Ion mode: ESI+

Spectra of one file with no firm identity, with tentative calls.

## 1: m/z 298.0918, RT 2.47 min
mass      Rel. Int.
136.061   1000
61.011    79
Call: C11H16N5O3S+; most likely C11H15N5O3S as [M+H]+. No structure assigned. (p = 0.77).
Peaks:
- 61.011 = C2H5S+
- 136.061 = C5H6N5+

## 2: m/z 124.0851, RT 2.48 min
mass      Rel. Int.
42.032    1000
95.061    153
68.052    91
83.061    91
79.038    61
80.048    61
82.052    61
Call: C6H10N3+; most likely C6H9N3 as [M+H]+. No structure assigned. (p = 0.81).
Possible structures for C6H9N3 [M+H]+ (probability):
- 2,4,6-trimethyl-1,3,5-triazine, Cc1nc(C)nc(C)n1 0.35
- none of these 0.65
Peaks:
- 42.032 = C2H4N+ loss of C4H6N2
- 80.048 = C5H6N+ loss of CH4N2
- 83.061 = C4H7N2+ loss of C2H3N
- 95.061 = C5H7N2+ loss of CH3N

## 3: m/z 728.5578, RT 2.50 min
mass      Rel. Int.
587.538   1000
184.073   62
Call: Ion formula probably C41H79NO7P+. Likely class: Glycerophospholipids. (p = 0.76).
Peaks:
- 184.073 = C5H15NO4P+
- 587.538 = C39H71O3+

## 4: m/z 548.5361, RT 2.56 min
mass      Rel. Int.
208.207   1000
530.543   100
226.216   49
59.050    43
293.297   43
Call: Tentatively the lipid Cer 36:1;O2 (C36H71NO3, [M+H-H2O]+). (p = 0.53).
Peaks:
- 59.050 = C3H7O+
- 208.207 = C14H26N+
- 226.216 = C14H28NO+

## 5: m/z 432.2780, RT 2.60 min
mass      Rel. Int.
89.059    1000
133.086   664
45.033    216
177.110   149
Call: [M+NH4]+ of C18H38O10, probably Nonaethylene glycol, OCCOCCOCCOCCOCCOCCOCCOCCOCCO. Likely class: Organooxygen compounds. (p = 0.87).
Possible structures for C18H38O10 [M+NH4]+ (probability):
- Nonaethylene glycol, OCCOCCOCCOCCOCCOCCOCCOCCOCCO 0.87
- none of these 0.13
Peaks:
- 45.033 = C2H5O+
- 89.059 = C4H9O2+
- 133.086 = C6H13O3+
- 177.110 = C8H17O4+

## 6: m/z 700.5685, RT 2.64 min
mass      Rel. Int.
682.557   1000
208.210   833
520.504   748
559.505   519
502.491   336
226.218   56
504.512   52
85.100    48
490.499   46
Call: Probably HexCer 34:1;O2, C40H77NO8, as [M+H]+. (p = 0.80).
Peaks:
- 85.100 = C6H13+
- 226.218 = C14H28NO+
- 490.499 = C33H64NO+
- 504.512 = C34H66NO+
- 520.504 = C34H66NO2+
- 559.505 = C37H67O3+
- 682.557 = C40H76NO7+ loss of H2O

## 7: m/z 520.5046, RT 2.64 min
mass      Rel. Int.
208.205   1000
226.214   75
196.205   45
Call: Probably Cer 34:1;O2, C34H67NO3, as [M+H-H2O]+. (p = 0.78).
Peaks:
- 196.205 = C13H26N+
- 208.205 = C14H26N+
- 226.214 = C14H28NO+

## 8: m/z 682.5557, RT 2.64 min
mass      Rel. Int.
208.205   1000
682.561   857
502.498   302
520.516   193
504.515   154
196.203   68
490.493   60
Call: Ion formula probably C40H76NO7+. This ion alone may not settle the call. (p = 0.77).
Peaks:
- 208.205 = C14H26N+
- 490.493 = C33H64NO+
- 502.498 = C34H64NO+
- 504.515 = C34H66NO+
- 682.561 = C40H76NO7+ (precursor)

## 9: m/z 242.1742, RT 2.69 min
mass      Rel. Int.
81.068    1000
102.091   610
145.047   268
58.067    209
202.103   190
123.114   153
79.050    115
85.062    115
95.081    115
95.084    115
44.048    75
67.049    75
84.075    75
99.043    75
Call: Ion formula probably C13H24NO3+. May be an in-source fragment. (p = 0.81).
Peaks:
- 44.048 = C2H6N+
- 58.067 = C3H8N+
- 81.068 = C6H9+
- 95.084 = C7H11+
- 99.043 = C5H7O2+
- 102.091 = C5H12NO+

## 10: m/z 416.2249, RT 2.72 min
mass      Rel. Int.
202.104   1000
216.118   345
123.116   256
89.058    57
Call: Composition C20H34NO8+; not identified further. Much of the strong signal is not assigned to this ion.

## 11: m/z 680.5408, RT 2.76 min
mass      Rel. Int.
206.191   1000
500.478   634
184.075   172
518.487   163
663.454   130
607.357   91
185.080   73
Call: Tentatively the lipid HexCer 34:2;O2 (C40H75NO8, [M+H-H2O]+). (p = 0.69).
Peaks:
- 184.075 = C12H10NO+
- 206.191 = C14H24N+
- 500.478 = C34H62NO+
- 518.487 = C34H64NO2+

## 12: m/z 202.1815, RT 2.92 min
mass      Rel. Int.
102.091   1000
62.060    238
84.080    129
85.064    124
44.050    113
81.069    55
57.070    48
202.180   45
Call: [M+H]+ of C11H23NO2, probably 4-Hydroxy-1-(2-hydroxyethyl)-2,2,6,6-tetramethylpiperidine, CC1(C)CC(O)CC(C)(C)N1CCO. Likely class: Piperidines. (p = 0.73).
Possible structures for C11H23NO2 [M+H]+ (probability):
- 4-Hydroxy-1-(2-hydroxyethyl)-2,2,6,6-tetramethylpiperidine, CC1(C)CC(O)CC(C)(C)N1CCO 0.73
- 1-(2-hydroxyethyl)-2,2,5,5-tetramethylpiperidin-4-ol, CC1(C)CN(CCO)C(C)(C)CC1O 0.06
- 1-(2-hydroxyethyl)-2,2,5,6-tetramethylpiperidin-4-ol, CC1C(O)CC(C)(C)N(CCO)C1C 0.05
- none of these 0.16
Peaks:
- 44.050 = C2H6N+
- 57.070 = C4H9+
- 62.060 = C2H8NO+
- 81.069 = C6H9+
- 84.080 = C5H10N+ tetrahydropyridinium (piperidine type)
- 85.064 = C5H9O+
- 102.091 = C5H12NO+
- 202.180 = C11H24NO2+ (precursor)

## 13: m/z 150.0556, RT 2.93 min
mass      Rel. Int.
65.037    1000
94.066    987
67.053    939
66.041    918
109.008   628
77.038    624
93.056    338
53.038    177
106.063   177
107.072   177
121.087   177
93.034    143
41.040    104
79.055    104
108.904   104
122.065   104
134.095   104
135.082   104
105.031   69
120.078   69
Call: Composition C8H8NO2+; not identified further. (p = 0.98).
Possible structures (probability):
- Pyridoxal, Cc1ncc(CO)c(C=O)c1O as [M+H-H2O]+ 0.30
- 4-methyl-1H-furo[3,4-c]pyridin-3-one, Cc1nccc2c1C(=O)OC2 as [M+H]+ 0.19
- 7-methyl-1H-2,1-benzoxazol-3-one, Cc1cccc2c(=O)o[nH]c12 as [M+H]+ 0.05
- none of these 0.46
Peaks:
- 41.040 = C3H5+
- 53.038 = C4H5+ loss of C4H3NO2
- 65.037 = C5H5+ loss of C3H3NO2
- 67.053 = C5H7+ loss of C3HNO2
- 77.038 = C6H5+ loss of C2H3NO2
- 79.055 = C6H7+ loss of C2HNO2
- 93.034 = C6H5O+ loss of C2H3NO
- 94.066 = C6H8N+ loss of C2O2

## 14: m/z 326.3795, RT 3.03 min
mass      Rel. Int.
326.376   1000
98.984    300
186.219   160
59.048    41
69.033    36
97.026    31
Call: Ion formula probably C22H48N+.

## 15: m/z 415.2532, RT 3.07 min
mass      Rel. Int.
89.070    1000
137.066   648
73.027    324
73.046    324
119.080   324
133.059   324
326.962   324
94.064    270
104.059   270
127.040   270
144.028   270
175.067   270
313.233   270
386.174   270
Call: Composition C18H39O10+; not identified further. This ion alone may not settle the call. Much of the strong signal is not assigned to this ion.

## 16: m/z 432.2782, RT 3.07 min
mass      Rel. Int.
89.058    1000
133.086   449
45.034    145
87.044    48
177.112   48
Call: [M+NH4]+ of C18H38O10, probably Nonaethylene glycol, OCCOCCOCCOCCOCCOCCOCCOCCOCCO. Likely class: Organooxygen compounds. (p = 0.85).
Possible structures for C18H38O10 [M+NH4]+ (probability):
- Nonaethylene glycol, OCCOCCOCCOCCOCCOCCOCCOCCOCCO 0.85
- none of these 0.15
Peaks:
- 45.034 = C2H5O+
- 87.044 = C4H7O2+
- 89.058 = C4H9O2+
- 133.086 = C6H13O3+
- 177.112 = C8H17O4+
